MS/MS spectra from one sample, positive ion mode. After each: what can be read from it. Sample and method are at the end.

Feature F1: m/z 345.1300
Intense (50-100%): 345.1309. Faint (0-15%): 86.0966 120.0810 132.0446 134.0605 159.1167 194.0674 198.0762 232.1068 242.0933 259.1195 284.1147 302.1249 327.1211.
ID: Mass differences fit HNCO to 302.1249. Low-mass fragments fit 159.1167 C12H15+, 120.0810 C8H10N+, 86.0966 C5H12N+. Often a marker: 120.0810 (phenylalanine immonium), 86.0966 (leucine or isoleucine immonium); isomers are possible. Ranked ion formulas (unconfirmed): C15H25N2O3S2+ 0.13. It comes off at 2.6 min.

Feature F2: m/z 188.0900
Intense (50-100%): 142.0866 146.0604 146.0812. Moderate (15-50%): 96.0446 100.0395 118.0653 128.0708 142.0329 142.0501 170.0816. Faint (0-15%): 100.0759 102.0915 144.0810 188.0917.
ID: Ion C8H14NO4+, likely [M+H]+ of C8H13NO4; structure open. It comes off at 2.6 min.
Peaks: 188.0917: precursor; 170.0816: C8H12NO3+; 146.0812: C6H12NO3+; 142.0866: C7H12NO2+; 142.0501: C6H8NO3+; 128.0708: C6H10NO2+; 102.0915: C5H12NO+; 100.0759: C5H10NO+; 100.0395: C4H6NO2+; 96.0446: C5H6NO+

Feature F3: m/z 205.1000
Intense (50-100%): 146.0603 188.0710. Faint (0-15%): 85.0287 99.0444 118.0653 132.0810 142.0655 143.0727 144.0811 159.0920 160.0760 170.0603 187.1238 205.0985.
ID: Unassigned. It comes off at 2.6 min.

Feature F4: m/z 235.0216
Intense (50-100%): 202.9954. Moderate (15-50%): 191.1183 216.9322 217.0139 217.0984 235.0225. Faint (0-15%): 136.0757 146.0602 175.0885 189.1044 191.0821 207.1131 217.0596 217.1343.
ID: Composition C9H8NaO6+; not identified further. This ion alone may not settle the call. It comes off at 2.6 min.

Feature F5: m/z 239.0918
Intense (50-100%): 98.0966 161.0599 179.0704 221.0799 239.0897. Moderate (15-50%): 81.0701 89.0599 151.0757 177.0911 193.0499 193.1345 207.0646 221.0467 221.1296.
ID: Ion C12H15O5+, likely [M+H]+ of C12H14O5; structure open. It comes off at 2.6 min.
Peaks: 239.0897: precursor; 207.0646: C11H11O4+; 193.0499: C10H9O4+; 179.0704: C10H11O3+; 177.0911: C11H13O2+; 161.0599: C10H9O2+; 151.0757: C9H11O2+; 89.0599: C4H9O2+; 81.0701: C6H9+

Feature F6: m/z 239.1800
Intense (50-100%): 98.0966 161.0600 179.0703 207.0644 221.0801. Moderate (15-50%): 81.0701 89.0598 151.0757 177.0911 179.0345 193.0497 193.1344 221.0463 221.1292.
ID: Low-mass fragments fit 81.0701 C6H9+. It comes off at 2.6 min.

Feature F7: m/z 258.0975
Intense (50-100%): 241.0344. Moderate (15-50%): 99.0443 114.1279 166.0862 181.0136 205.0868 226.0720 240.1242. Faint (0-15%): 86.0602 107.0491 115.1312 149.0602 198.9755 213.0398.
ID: Mass differences fit CH4O to 226.0720, C2H7N to 213.0398. Low-mass fragments fit 107.0491 C7H7O+, 99.0443 C5H7O2+, 86.0602 C4H8NO+. It comes off at 2.6 min.

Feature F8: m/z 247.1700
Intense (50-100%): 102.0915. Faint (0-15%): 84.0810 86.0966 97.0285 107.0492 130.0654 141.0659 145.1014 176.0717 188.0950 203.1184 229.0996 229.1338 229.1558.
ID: No annotation. It comes off at 2.7 min.

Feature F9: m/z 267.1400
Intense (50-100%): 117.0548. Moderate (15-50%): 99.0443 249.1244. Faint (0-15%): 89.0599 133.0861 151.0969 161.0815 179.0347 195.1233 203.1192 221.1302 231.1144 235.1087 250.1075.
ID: Low-mass fragments fit 99.0443 C5H7O2+, 89.0599 C4H9O2+. It comes off at 2.7 min.

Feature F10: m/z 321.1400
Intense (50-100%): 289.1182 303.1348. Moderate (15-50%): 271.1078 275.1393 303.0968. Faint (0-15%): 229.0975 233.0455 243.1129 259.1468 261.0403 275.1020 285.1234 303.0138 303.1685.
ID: No confident match or formula. It comes off at 2.7 min.

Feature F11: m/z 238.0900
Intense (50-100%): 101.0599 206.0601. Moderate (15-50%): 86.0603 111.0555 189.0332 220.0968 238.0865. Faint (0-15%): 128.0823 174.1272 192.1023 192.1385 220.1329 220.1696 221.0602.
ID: Low-mass fragments fit 128.0823 C5H10N3O+, 111.0555 C5H7N2O+, 101.0599 C5H9O2+, 86.0603 C4H8NO+. It comes off at 2.7 min.

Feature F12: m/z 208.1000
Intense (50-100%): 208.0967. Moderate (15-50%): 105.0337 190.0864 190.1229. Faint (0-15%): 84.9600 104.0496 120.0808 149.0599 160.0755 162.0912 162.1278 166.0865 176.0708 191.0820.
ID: Ion C11H14NO3+, likely [M+H]+ of C11H13NO3; structure open. It comes off at 2.8 min.
Peaks: 208.0967: precursor; 190.0864: C11H12NO2+; 176.0708: C10H10NO2+; 166.0865: C9H12NO2+; 162.0912: C10H12NO+; 160.0755: C10H10NO+; 149.0599: C9H9O2+; 120.0808: C8H10N+; 105.0337: C7H5O+; 104.0496: C7H6N+

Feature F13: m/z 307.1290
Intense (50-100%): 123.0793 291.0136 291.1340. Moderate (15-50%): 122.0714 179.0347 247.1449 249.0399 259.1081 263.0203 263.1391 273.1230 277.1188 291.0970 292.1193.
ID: Composition C15H19N2O5+; not identified further. This scan alone may not settle the call. It comes off at 2.8 min.

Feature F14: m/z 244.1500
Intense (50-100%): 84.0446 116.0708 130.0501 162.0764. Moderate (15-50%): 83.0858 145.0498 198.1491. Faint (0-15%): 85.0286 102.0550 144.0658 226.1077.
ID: Low-mass fragments fit 84.0446 C4H6NO+, 83.0858 C6H11+. Often a marker: 84.0446 (glutamate or glutamine fragment); isomers are possible. It comes off at 2.8 min.

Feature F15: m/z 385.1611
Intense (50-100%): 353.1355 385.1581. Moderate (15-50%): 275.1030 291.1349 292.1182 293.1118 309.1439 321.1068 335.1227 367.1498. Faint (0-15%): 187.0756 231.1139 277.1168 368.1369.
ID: Mass differences fit H2O to 367.1498, CH4O to 353.1355. It comes off at 2.8 min.

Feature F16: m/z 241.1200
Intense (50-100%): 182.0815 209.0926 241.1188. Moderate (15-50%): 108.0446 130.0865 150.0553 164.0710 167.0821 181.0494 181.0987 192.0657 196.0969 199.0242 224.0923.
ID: Mass differences fit NH3 to 224.0923, C2H4O2 to 181.0987. Low-mass fragments fit 167.0821 C8H11N2O2+, 130.0865 C6H12NO2+, 108.0446 C6H6NO+. It comes off at 2.9 min.

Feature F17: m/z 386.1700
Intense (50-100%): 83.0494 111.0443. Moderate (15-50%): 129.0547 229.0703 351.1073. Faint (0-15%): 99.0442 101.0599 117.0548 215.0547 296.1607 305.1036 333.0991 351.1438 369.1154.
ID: Low-mass fragments fit 129.0547 C6H9O3+, 117.0548 C5H9O3+, 111.0443 C6H7O2+, 101.0599 C5H9O2+, 99.0442 C5H7O2+, 83.0494 C5H7O+. It comes off at 3.0 min.

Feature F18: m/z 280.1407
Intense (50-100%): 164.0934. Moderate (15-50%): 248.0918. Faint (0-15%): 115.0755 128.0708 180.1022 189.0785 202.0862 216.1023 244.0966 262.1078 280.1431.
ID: Low-mass fragments fit 164.0934 C7H10N5+. Ranked ion formulas (unconfirmed): C12H18N5O3+ 0.75. The first would be C12H17N5O3 as [M+H]+. It comes off at 3.0 min.

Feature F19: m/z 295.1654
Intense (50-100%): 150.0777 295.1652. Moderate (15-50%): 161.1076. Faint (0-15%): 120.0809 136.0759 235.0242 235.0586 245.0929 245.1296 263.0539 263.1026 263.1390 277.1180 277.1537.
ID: Ion formula probably C15H23N2O4+. This scan alone may not settle the call. It comes off at 3.0 min.

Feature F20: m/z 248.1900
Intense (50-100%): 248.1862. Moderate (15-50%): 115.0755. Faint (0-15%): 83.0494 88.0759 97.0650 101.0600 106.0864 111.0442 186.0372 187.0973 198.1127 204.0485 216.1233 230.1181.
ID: Not annotated. It comes off at 3.0 min.

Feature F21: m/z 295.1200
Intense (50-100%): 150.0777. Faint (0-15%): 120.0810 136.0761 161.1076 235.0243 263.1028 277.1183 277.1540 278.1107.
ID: Low-mass fragments fit 161.1076 C10H13N2+, 150.0777 C6H8N5+. It comes off at 3.0 min.

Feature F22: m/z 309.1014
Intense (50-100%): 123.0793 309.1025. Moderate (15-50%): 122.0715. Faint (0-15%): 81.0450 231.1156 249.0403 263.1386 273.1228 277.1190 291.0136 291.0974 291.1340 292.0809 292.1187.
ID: Ion formula probably C13H17N4O3S+. It comes off at 3.0 min.
Peaks: 309.1025: precursor; 123.0793: C6H9N3+•; 122.0715: C6H8N3+; 81.0450: C4H5N2+
Chance of each structure: cycotiamine, CC(=C1CCOC(=O)S1)N(C=O)Cc1cnc(C)nc1N as [M+H]+ 0.30; Cc1ncc(C[n+]2csc(CCOC(=O)O)c2C)c(N)n1 as [M]+ (in silico) 0.06; something else 0.64

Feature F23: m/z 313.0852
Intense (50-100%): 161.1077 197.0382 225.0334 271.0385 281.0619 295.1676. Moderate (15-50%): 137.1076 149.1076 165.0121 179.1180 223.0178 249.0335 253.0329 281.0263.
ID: Probably not a sample metabolite as such: calcium adduct ion, CaC7H21N4O5S+. It comes off at 3.0 min.

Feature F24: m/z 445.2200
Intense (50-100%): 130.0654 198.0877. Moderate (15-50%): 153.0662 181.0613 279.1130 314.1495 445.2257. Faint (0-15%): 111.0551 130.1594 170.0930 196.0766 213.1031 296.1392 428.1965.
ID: Low-mass fragments fit 170.0930 C7H12N3O2+, 153.0662 C7H9N2O2+, 130.1594 C8H20N+, 130.0654 C9H8N+, 111.0551 C5H7N2O+. Often a marker: 130.0654 (indole methylene); isomers are possible. Ranked ion formulas (unconfirmed): C21H29N6O5+ 0.31. It comes off at 3.1 min.

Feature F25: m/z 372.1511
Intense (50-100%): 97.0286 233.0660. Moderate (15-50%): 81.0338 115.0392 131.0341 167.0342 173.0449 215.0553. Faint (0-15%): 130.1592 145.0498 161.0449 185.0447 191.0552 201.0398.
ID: Low-mass fragments fit 161.0449 C6H9O5+, 145.0498 C6H9O4+, 131.0341 C5H7O4+, 130.1592 C8H20N+, 115.0392 C5H7O3+, 97.0286 C5H5O2+, 81.0338 C5H5O+. It comes off at 3.1 min.

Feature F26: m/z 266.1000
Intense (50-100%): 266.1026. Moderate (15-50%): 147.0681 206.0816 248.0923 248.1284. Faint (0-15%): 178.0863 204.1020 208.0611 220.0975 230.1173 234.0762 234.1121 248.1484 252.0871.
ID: Not annotated. It comes off at 3.1 min.

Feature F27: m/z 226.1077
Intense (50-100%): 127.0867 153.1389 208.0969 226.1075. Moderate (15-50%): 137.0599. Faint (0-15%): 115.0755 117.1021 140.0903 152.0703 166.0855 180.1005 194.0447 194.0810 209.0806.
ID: Ion formula probably C11H16NO4+. This scan alone may not settle the call. It comes off at 3.1 min.

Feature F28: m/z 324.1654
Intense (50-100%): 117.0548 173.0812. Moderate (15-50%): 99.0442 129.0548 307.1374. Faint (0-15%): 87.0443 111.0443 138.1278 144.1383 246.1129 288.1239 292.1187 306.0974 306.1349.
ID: Ion C13H26NO8+, likely [M+NH4]+ of C13H22O8; structure open. It comes off at 3.1 min.
Peaks: 173.0812: C8H13O4+; 129.0548: C6H9O3+; 117.0548: C5H9O3+; 111.0443: C6H7O2+; 99.0442: C5H7O2+

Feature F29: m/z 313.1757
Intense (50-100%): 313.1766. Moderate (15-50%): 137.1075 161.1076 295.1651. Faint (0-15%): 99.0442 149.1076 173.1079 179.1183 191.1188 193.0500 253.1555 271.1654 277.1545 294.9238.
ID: Ion C15H25N2O5+, likely [M+H]+ of C15H24N2O5; structure open. This scan alone may not settle the call. It comes off at 3.2 min.
Peaks: 313.1766: precursor; 295.1651: C15H23N2O4+; 277.1545: C15H21N2O3+; 271.1654: C13H23N2O4+; 253.1555: C13H21N2O3+; 191.1188: C11H15N2O+; 179.1183: C10H15N2O+; 161.1076: C10H13N2+; 149.1076: C9H13N2+; 137.1075: C8H13N2+; 99.0442: C5H7O2+

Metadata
Source given for the study: environmental samples
Mass spectrometer: Q Exactive
Study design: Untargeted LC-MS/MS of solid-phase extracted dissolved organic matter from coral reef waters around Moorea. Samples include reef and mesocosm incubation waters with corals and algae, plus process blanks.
Setting: coral reef, Moorea
Material: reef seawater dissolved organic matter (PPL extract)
Extract: solid-phase extraction (PPL)
Study: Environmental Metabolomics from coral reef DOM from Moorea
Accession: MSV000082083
